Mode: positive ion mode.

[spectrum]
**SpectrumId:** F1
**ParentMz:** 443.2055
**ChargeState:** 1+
135.0803;1000 (C9H11O+),
133.0647;526 (C9H9O+),
119.0854;442 (C9H11+),
129.0546;292 (C6H9O3+),
443.2051;251 (precursor),
149.0596;126 (C9H9O2+),
111.0439;111 (C6H7O2+),
133.1010;85 (C10H13+),
163.0755;75 (C10H11O2+),
309.1331;72 (C16H21O6+),
105.0696;72 (C8H9+),
179.0703;69 (C10H11O3+)
Assignment: Best ion formula, uncertain: C25H31O7+. Eluted at 3.7 min.

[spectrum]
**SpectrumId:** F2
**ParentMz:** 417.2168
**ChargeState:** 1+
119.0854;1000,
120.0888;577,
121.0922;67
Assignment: Low-mass fragments fit 119.0854 C9H11+. Tentative formulas, best first: C26H29N2O3+ (score 0.34, explains 68%). Eluted at 3.8 min.

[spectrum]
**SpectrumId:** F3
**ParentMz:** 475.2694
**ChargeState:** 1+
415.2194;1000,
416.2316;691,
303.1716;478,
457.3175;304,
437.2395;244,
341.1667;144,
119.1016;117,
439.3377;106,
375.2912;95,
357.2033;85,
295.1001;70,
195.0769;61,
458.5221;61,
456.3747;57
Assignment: Best ion formula, uncertain: C28H35N4O3+. This scan alone may not settle the call. Eluted at 3.9 min.

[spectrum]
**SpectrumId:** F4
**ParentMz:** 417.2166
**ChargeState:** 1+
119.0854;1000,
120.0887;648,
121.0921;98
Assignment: Low-mass fragments fit 119.0854 C9H11+. Tentative formulas, best first: C26H29N2O3+ (score 0.26, explains 77%). Eluted at 4.0 min.

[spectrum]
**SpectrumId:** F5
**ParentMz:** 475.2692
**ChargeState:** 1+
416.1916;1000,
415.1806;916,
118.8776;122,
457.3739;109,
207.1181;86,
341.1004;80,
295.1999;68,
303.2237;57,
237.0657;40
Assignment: Best ion formula, uncertain: C28H35N4O3+. This scan alone may not settle the call. Some main peaks are unassigned, so the spectrum may be mixed. Eluted at 4.1 min.

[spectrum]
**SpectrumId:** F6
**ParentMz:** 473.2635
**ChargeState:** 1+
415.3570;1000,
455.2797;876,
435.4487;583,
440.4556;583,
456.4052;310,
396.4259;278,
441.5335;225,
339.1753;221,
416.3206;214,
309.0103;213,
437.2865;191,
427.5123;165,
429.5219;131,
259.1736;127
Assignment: Best ion formula, uncertain: C26H37N2O6+. This scan alone may not settle the call. Some main peaks are unassigned, so the spectrum may be mixed. Eluted at 4.2 min.

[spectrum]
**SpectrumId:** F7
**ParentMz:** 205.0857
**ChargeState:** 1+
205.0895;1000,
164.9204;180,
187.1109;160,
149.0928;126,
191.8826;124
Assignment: Best ion formula, uncertain: C12H13O3+. This scan alone may not settle the call. Eluted at 4.3 min.

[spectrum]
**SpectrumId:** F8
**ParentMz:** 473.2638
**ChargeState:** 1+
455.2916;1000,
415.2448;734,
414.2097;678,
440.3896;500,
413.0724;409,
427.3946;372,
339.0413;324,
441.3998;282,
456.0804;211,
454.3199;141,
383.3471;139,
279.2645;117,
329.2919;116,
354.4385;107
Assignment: Best ion formula, uncertain: C26H37N2O6+. This scan alone may not settle the call. Some main peaks are unassigned, so the spectrum may be mixed. Eluted at 4.5 min.

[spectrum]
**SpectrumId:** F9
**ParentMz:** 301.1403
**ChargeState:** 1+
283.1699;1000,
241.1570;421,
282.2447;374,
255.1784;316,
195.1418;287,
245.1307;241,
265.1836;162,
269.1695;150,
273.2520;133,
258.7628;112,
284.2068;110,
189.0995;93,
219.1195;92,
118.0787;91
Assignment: Best ion formula, uncertain: C16H22NaO4+. Eluted at 4.6 min.

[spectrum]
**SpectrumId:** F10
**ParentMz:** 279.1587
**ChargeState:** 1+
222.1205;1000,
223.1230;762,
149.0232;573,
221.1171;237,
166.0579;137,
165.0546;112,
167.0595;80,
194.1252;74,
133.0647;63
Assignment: Likely formula C16H22O4 ([M+H]+, ion C16H23O4+). Eluted at 4.7 min.

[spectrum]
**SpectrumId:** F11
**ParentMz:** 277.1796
277.1801;1000 (precursor),
221.1176;713 (C13H17O3+ (C4H8 lost)),
165.0549;101 (C9H9O3+),
193.1227;29 (C12H17O2+ (C5H8O lost))
Assignment: Likely formula C17H24O3 ([M+H]+, ion C17H25O3+). Eluted at 4.7 min.

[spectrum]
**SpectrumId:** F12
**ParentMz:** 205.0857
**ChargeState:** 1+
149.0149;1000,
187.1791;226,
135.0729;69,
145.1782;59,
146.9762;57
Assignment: Best ion formula, uncertain: C12H13O3+. This scan alone may not settle the call. Some main peaks are unassigned, so the spectrum may be mixed. Eluted at 4.8 min.

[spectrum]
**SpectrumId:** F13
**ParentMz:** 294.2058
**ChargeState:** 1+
221.1171;1000 (C13H17O3+ (C4H11N lost)),
203.1066;377,
294.2058;340 (precursor),
161.0962;132 (C11H13O+),
277.2166;127,
238.1431;113 (C13H20NO3+ (C4H8 lost))
Assignment: Composition C17H28NO3+; not identified further. This scan alone may not settle the call. Eluted at 4.8 min.

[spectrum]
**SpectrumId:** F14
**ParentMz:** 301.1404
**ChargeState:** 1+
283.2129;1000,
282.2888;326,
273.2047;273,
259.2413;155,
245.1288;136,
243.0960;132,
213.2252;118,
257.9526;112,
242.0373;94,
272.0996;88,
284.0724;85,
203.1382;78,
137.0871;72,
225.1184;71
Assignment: Composition C16H22NaO4+; not identified further. This ion alone may not settle the call. Eluted at 4.9 min.

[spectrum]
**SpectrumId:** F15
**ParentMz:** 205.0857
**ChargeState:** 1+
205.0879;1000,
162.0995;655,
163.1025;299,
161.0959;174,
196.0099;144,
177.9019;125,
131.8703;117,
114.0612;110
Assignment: Best ion formula, uncertain: C12H13O3+. This scan alone may not settle the call. Eluted at 5.0 min.

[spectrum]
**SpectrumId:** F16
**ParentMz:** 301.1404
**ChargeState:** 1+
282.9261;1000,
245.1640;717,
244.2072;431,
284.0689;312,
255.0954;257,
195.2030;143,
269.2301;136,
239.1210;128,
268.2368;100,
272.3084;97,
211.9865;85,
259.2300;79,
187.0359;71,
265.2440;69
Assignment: Best ion formula, uncertain: C16H22NaO4+. This ion alone may not settle the call. Eluted at 5.1 min.

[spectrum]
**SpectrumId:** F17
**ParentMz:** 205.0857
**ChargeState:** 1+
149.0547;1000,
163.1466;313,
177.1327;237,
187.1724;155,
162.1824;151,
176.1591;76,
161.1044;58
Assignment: Best ion formula, uncertain: C12H13O3+. This scan alone may not settle the call. Some main peaks are unassigned, so the spectrum may be mixed. Eluted at 5.1 min.

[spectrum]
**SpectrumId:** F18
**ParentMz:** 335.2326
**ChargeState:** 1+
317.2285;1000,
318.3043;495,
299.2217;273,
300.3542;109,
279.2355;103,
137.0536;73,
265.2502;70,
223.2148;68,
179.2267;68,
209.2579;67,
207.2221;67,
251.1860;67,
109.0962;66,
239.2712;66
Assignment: Best ion formula, uncertain: C19H31N2O3+. This scan alone may not settle the call. Some main peaks are unassigned, so the spectrum may be mixed. Eluted at 5.2 min.

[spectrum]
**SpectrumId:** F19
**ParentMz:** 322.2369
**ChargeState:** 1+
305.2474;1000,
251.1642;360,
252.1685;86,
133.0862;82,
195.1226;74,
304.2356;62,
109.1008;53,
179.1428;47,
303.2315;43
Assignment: Best ion formula, uncertain: C19H32NO3+. Eluted at 5.2 min.

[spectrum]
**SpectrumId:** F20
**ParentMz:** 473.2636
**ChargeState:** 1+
214.1439;1000 (C11H20NO3+),
455.3521;180,
357.1466;124,
119.0851;99 (C9H11+),
437.3426;85,
427.3540;68,
413.3363;58,
371.1608;57 (C20H23N2O5+),
170.1169;42 (C9H16NO2+)
Assignment: Best ion formula, uncertain: C26H37N2O6+. This scan alone may not settle the call. Eluted at 5.3 min.

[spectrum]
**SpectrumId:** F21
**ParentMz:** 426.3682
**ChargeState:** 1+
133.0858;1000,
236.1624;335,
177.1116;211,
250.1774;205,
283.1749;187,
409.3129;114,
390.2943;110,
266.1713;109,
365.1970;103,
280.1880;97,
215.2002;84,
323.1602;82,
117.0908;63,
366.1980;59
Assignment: Low-mass fragments fit 133.0858 C6H13O3+, 117.0908 C6H13O2+. Eluted at 5.4 min.

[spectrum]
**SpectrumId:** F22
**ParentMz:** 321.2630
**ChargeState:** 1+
133.0858;1000,
195.1227;565 (C8H19O5+),
177.1121;190,
151.0965;176 (C6H15O4+),
107.0701;83 (C4H11O3+)
Assignment: Tentatively 2-[2-[2-(2-nonoxyethoxy)ethoxy]ethoxy]ethanol, CCCCCCCCCOCCOCCOCCOCCO (C17H36O5, [M+H]+). Eluted at 5.5 min.
Ranked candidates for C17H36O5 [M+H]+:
  2-[2-[2-(2-nonoxyethoxy)ethoxy]ethoxy]ethanol, CCCCCCCCCOCCOCCOCCOCCO (0.70)
  2-[2-[2-[2-(7-methyloctoxy)ethoxy]ethoxy]ethoxy]ethanol, CC(C)CCCCCCOCCOCCOCCOCCO (0.03)
  not listed (0.27)

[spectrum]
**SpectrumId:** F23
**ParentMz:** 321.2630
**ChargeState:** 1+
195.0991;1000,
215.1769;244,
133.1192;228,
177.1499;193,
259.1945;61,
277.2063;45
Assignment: Composition C17H37O5+; not identified further. This scan alone may not settle the call. Some main peaks are unassigned, so the spectrum may be mixed. Eluted at 5.5 min.

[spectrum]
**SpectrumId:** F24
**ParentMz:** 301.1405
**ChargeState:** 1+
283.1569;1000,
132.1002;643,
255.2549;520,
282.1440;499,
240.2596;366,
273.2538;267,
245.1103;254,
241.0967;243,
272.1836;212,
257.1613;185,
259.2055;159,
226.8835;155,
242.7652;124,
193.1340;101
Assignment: Best ion formula, uncertain: C16H22NaO4+. This scan alone may not settle the call. Eluted at 5.6 min.

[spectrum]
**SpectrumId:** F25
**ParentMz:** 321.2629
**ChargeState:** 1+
133.0859;1000,
195.1227;537 (C8H19O5+),
177.1121;172,
151.0965;161 (C6H15O4+),
107.0701;83 (C4H11O3+)
Assignment: Tentatively 2-[2-[2-(2-nonoxyethoxy)ethoxy]ethoxy]ethanol, CCCCCCCCCOCCOCCOCCOCCO (C17H36O5, [M+H]+). Eluted at 5.6 min.
Ranked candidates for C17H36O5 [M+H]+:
  2-[2-[2-(2-nonoxyethoxy)ethoxy]ethoxy]ethanol, CCCCCCCCCOCCOCCOCCOCCO (0.70)
  2-[2-[2-[2-(7-methyloctoxy)ethoxy]ethoxy]ethoxy]ethanol, CC(C)CCCCCCOCCOCCOCCOCCO (0.03)
  not listed (0.27)

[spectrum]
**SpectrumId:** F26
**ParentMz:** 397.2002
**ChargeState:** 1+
119.0855;1000 (C9H11+),
135.0804;574 (C9H11O+),
207.1017;392 (C12H15O3+),
133.0648;262 (C9H9O+),
101.0232;121 (C4H5O3+),
107.0854;112 (C8H11+),
199.1118;70 (C14H15O+),
263.1279;68 (C15H19O4+),
95.0489;66 (C6H7O+),
149.0961;64 (C10H13O+),
129.0547;64 (C6H9O3+),
111.0440;55 (C6H7O2+),
171.1169;55 (C13H15+),
145.1012;49 (C11H13+)
Assignment: Best ion formula, uncertain: C24H29O5+. Eluted at 5.8 min.
Ranked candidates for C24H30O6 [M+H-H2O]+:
  Dimethyldibenzylidene sorbitol, Cc1ccc(C2OC3COC(c4ccc(C)c(C)c4)OC3C(C(O)CO)O2)cc1C (0.10)
  Cc1cc(C)cc(C2OC3COC(c4cc(C)cc(C)c4)OC3C(C(O)CO)O2)c1 (0.03)
  not listed (0.87)

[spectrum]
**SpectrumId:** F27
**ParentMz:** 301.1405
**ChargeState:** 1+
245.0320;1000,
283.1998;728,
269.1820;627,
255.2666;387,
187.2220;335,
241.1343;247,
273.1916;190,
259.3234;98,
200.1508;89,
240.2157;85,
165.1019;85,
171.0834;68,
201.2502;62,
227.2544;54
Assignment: Best ion formula, uncertain: C16H22NaO4+. This scan alone may not settle the call. Eluted at 5.8 min.

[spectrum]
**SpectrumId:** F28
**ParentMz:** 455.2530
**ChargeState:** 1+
240.1954;1000 (C14H26NO2+),
226.1800;744 (C13H24NO2+),
437.3401;469,
222.1854;273 (C14H24NO+),
455.2482;231 (precursor),
208.1696;229 (C13H22NO+),
194.1900;178 (C13H24N+),
212.1622;177,
210.1852;154 (C13H24NO+),
392.3127;142,
438.3613;116,
241.1812;106,
180.1747;95 (C12H22N+),
199.8766;93
Assignment: Best ion formula, uncertain: C26H35N2O5+. Eluted at 5.8 min.

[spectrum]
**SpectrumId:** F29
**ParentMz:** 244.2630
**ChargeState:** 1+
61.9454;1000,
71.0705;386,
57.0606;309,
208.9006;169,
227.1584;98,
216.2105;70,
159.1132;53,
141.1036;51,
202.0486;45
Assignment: Best ion formula, uncertain: C15H34NO+. This scan alone may not settle the call. Some main peaks are unassigned, so the spectrum may be mixed. Eluted at 6.0 min.

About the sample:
Source: Homo sapiens
Preparation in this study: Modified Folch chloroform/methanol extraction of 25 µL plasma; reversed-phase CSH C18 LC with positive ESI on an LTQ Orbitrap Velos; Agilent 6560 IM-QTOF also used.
Material: plasma
Method: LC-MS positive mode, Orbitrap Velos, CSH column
Extract: modified Folch chloroform/methanol
Title: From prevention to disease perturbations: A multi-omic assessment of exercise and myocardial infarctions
